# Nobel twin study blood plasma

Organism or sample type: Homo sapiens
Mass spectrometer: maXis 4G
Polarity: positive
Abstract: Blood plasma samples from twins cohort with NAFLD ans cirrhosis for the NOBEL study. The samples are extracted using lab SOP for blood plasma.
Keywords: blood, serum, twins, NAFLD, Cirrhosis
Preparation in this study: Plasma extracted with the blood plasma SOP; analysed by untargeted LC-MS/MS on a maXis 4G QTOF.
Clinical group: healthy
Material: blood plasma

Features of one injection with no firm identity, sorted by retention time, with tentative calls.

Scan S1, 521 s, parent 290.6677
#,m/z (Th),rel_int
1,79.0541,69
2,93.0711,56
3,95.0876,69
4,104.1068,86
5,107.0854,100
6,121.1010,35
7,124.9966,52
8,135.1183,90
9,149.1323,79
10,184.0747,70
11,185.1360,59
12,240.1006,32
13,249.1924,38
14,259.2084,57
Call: Small ions: 79.0541 C6H7+.

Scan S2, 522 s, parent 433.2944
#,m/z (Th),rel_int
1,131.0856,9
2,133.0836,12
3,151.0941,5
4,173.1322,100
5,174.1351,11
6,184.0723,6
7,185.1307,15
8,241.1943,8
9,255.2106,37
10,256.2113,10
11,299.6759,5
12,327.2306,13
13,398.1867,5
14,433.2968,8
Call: [M+H]+ of C26H40O5; best candidate, uncertain: CC(C)c1ccc2c(c1)CCC1C(C)(C(=O)OCCOCCOCCO)CCCC21C. Estimated probability 0.62.
Peak assignments: m/z 433.2968 C26H41O5+ (precursor) | m/z 327.2306 C22H31O2+ | m/z 255.2106 C19H27+ | m/z 241.1943 C18H25+ | m/z 173.1322 C13H17+ | m/z 131.0856 C10H11+
Chance of each structure for C26H40O5 [M+H]+: CC(C)c1ccc2c(c1)CCC1C(C)(C(=O)OCCOCCOCCO)CCCC21C 62% | not listed 38%

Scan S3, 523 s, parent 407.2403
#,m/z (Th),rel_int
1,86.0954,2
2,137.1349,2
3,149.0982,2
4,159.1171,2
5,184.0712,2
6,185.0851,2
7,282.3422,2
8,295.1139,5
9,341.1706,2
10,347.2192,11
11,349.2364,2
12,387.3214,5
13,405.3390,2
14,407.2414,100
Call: Neutral losses: C2H4O2 to 347.2192. Small ions: 159.1171 C12H15+.

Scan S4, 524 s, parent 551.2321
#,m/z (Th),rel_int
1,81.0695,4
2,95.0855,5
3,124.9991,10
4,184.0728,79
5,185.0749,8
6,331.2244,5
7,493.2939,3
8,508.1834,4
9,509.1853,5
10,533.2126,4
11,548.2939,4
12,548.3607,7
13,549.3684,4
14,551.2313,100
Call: Small ions: 95.0855 C7H11+, 81.0695 C6H9+.

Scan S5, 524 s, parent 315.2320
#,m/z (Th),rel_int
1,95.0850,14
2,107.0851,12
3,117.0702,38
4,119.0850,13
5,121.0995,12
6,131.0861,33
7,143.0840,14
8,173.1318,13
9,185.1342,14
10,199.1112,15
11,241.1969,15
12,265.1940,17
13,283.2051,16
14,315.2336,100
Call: Neutral losses: CH4O to 283.2051. Small ions: 173.1318 C13H17+, 119.0850 C9H11+, 117.0702 C9H9+, 107.0851 C8H11+, 95.0850 C7H11+.

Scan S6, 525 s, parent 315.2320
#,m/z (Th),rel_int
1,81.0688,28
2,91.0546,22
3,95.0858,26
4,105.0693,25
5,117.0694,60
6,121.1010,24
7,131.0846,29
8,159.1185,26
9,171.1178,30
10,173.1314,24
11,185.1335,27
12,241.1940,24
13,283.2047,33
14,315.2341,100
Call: Neutral losses: CH4O to 283.2047. Small ions: 121.1010 C9H13+, 117.0694 C9H9+, 105.0693 C8H9+, 95.0858 C7H11+, 91.0546 C7H7+.

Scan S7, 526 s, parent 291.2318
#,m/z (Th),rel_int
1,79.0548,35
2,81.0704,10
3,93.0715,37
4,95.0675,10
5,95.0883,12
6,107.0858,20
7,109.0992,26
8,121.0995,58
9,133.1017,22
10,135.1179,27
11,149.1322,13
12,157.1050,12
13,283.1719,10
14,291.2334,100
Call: Small ions: 149.1322 C11H17+, 107.0858 C8H11+, 81.0704 C6H9+.

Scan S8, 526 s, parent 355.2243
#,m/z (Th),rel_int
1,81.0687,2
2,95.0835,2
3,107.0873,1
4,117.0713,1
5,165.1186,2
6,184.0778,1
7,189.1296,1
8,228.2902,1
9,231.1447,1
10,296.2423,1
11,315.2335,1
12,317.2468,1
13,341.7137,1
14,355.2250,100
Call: Ion formula probably C21H32NaO3+.

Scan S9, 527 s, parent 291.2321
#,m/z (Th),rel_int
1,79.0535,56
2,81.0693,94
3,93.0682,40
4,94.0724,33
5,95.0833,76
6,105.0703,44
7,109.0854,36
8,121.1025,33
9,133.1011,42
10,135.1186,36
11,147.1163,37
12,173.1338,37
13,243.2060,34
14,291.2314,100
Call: The ion is C19H31O2+. Much of the strong signal is not assigned to this ion.

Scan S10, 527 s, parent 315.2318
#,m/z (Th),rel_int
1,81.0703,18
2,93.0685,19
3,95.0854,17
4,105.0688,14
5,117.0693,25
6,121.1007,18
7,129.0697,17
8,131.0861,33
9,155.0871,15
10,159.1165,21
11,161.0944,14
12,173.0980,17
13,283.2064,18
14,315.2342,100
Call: Neutral losses: CH4O to 283.2064. Small ions: 159.1165 C12H15+, 129.0697 C10H9+, 121.1007 C9H13+, 117.0693 C9H9+, 95.0854 C7H11+, 81.0703 C6H9+.

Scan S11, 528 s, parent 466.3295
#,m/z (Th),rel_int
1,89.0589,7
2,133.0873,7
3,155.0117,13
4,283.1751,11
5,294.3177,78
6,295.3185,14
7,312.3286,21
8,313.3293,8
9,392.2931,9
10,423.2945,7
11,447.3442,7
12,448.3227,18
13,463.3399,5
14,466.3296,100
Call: The ion is C23H49NO6P+. A better scan would help confirm this.

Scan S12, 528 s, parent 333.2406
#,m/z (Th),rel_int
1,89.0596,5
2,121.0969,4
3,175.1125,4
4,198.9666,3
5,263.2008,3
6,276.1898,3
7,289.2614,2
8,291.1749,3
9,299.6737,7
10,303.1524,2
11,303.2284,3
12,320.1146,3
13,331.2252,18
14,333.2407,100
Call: Small ions: 121.0969 C4H13N2O2+, 89.0596 C4H9O2+.

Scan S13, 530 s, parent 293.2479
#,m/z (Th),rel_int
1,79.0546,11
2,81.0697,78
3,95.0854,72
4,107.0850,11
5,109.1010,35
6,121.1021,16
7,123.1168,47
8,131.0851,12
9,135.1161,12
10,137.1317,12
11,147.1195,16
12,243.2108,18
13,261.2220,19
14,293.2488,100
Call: Tentatively the lipid FA 18:3 methyl ester (C19H32O2, [M+H]+). Estimated probability 0.53.
Peak assignments: m/z 293.2488 C19H33O2+ (precursor) | m/z 261.2220 C18H29O+ | m/z 243.2108 C18H27+ | m/z 137.1317 C10H17+ | m/z 135.1161 C10H15+ | m/z 131.0851 C10H11+ | m/z 123.1168 C9H15+ | m/z 109.1010 C8H13+ | m/z 107.0850 C8H11+ | m/z 95.0854 C7H11+ | m/z 81.0697 C6H9+ | m/z 79.0546 C6H7+

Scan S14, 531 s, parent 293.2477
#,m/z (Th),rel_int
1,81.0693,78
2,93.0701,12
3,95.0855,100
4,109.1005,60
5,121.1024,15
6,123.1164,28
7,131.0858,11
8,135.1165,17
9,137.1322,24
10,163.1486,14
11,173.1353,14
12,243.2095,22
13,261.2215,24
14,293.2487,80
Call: Tentatively the lipid FA 18:3 methyl ester (C19H32O2, [M+H]+). Estimated probability 0.52.
Peak assignments: m/z 293.2487 C19H33O2+ (precursor) | m/z 261.2215 C18H29O+ | m/z 243.2095 C18H27+ | m/z 163.1486 C12H19+ | m/z 137.1322 C10H17+ | m/z 135.1165 C10H15+ | m/z 131.0858 C10H11+ | m/z 123.1164 C9H15+ | m/z 109.1005 C8H13+ | m/z 95.0855 C7H11+ | m/z 93.0701 C7H9+ | m/z 81.0693 C6H9+

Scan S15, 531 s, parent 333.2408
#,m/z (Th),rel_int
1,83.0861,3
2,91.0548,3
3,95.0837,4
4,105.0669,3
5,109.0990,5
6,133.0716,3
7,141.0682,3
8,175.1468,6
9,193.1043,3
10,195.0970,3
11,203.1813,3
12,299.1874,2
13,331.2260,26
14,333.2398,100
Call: No confident match or formula.

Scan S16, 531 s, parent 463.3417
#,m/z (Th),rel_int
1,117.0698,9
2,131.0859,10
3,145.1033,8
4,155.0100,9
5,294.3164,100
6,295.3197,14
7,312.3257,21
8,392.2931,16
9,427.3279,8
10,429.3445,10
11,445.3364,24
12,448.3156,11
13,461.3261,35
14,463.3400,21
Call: Ion formula probably C28H47O5+.

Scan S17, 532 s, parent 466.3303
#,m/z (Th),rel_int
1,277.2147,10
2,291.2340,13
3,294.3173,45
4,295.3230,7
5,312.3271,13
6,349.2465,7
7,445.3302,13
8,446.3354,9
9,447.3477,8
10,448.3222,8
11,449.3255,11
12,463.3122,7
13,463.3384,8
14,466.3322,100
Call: Unknown.

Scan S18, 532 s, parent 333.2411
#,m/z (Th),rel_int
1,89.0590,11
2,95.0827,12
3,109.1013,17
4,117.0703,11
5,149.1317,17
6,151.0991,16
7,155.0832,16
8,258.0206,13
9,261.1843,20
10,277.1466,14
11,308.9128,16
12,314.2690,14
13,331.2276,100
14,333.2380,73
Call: Small ions: 149.1317 C11H17+, 117.0703 C9H9+, 109.1013 C8H13+, 89.0590 C4H9O2+.

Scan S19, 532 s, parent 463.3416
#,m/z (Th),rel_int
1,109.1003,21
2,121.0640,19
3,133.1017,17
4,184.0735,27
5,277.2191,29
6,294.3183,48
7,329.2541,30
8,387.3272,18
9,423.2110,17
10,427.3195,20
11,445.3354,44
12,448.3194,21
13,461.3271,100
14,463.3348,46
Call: Neutral losses: 2 H2O to 427.3195. Small ions: 133.1017 C10H13+.

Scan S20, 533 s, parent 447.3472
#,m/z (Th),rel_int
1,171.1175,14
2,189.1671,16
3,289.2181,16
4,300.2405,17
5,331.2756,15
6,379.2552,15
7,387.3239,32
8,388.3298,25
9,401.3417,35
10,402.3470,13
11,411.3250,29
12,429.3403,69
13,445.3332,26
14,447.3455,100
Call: The ion is C28H47O4+.

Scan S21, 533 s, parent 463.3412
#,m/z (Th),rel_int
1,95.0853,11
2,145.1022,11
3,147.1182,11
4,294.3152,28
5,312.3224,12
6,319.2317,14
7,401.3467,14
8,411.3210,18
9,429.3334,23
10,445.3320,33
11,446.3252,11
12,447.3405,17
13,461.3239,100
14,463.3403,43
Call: The ion is C28H47O5+.

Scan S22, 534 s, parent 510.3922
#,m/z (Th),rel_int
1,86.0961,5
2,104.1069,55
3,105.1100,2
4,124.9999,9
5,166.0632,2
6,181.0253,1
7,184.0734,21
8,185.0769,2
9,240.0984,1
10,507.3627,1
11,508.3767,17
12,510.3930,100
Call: Likely formula C26H56NO6P ([M+H]+, ion C26H57NO6P+). Estimated probability 0.98.
Peak assignments: m/z 510.3930 C26H57NO6P+ (precursor) | m/z 184.0734 C5H15NO4P+ | m/z 166.0632 C5H13NO3P+ | m/z 124.9999 C2H6O4P+ | m/z 104.1069 C5H14NO+ | m/z 86.0961 C5H12N+

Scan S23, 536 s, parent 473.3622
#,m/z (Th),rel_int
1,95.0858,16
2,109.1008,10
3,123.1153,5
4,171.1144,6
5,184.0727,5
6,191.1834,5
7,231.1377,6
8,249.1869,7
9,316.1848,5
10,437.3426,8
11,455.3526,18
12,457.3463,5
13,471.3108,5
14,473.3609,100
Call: The ion is C30H49O4+.

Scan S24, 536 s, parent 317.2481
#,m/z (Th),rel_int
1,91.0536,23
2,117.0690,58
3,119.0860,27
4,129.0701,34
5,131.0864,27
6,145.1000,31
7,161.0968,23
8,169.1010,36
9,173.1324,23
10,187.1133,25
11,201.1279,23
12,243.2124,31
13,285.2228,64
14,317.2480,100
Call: Likely formula C21H32O2 ([M+H]+, ion C21H33O2+).

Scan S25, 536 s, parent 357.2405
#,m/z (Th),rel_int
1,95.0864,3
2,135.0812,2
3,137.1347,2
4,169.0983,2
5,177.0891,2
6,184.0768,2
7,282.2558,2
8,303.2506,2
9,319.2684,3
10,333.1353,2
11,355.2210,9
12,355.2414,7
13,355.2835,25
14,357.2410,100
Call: Ion formula probably C21H34NaO3+. A better scan would help confirm this.

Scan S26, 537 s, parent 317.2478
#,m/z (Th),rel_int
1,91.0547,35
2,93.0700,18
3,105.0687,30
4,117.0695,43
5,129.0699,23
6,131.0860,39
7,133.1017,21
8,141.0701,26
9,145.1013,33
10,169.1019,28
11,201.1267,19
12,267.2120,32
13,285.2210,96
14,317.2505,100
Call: Neutral losses: CH4O to 285.2210. Candidate ion formulas, none certain: C21H33O2+ (score 0.75, explains 56%). Assuming C21H33O2+: fragments: 285.2210 C20H29O+, 201.1267 C14H17O+, 169.1019 C13H13+, 145.1013 C11H13+, 141.0701 C11H9+, 133.1017 C10H13+, 131.0860 C10H11+, 129.0699 C10H9+, 117.0695 C9H9+, 93.0700 C7H9+, 91.0547 C7H7+.

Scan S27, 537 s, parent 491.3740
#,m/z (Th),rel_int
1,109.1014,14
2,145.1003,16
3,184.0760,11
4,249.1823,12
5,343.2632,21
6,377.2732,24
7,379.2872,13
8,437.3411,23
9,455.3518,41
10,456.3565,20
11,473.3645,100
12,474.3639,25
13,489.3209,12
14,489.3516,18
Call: The ion is C30H51O5+. A better scan would help confirm this.

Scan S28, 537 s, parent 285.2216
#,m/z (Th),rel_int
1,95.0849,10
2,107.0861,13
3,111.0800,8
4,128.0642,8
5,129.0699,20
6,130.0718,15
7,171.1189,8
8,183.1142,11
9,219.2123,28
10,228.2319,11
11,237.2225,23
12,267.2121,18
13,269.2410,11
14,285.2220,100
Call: Ion formula probably C20H29O+.

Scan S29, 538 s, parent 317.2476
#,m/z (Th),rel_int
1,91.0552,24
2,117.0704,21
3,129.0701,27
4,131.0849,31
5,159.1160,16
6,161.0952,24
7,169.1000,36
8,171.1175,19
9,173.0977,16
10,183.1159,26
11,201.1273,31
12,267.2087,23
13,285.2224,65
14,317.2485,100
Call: The ion is C21H33O2+. A better scan would help confirm this.
